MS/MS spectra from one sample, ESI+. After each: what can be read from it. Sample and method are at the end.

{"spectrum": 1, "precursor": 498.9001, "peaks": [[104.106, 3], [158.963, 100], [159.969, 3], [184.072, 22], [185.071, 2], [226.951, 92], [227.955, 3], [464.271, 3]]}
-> Likely inorganic or metal-containing ion. Eluted at 12.2 min.

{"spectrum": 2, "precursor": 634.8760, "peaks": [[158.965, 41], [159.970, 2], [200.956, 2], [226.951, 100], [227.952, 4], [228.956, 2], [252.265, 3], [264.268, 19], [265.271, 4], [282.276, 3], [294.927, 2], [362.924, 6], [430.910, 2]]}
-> Likely inorganic or metal-containing ion. Eluted at 12.3 min.

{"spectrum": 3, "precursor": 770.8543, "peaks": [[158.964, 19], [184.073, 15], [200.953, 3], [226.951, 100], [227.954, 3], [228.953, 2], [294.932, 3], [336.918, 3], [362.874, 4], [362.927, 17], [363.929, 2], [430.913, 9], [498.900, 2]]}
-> Likely salt cluster ion: C11H7O18F6Na10+. This scan alone may not settle the call. Eluted at 12.3 min.

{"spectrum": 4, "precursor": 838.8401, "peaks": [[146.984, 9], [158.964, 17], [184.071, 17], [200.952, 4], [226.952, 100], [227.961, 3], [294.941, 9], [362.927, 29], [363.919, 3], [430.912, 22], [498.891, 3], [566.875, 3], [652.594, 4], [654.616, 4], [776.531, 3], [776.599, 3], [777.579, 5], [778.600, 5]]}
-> Likely salt cluster ion: C12H8O20F6Na11+. Eluted at 12.3 min.

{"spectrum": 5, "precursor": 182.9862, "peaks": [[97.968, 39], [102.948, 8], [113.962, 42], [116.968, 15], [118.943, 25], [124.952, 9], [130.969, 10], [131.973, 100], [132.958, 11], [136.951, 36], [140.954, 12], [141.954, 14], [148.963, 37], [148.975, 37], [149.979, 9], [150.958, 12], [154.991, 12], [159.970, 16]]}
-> Likely inorganic or metal-containing ion. This scan alone may not settle the call. Eluted at 12.6 min.

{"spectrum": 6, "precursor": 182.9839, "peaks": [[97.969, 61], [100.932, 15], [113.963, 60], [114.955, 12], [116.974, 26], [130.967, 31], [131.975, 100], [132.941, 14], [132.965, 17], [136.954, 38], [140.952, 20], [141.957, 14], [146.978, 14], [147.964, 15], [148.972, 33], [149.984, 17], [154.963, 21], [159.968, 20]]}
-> Likely inorganic or metal-containing ion. Eluted at 12.6 min.

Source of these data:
Source given for the study: animalia
Acquired on: maXis
Preparation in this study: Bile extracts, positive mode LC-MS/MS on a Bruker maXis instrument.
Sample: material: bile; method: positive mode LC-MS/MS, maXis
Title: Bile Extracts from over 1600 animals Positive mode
Tags: Bile Acids, Animals, Bile Salts
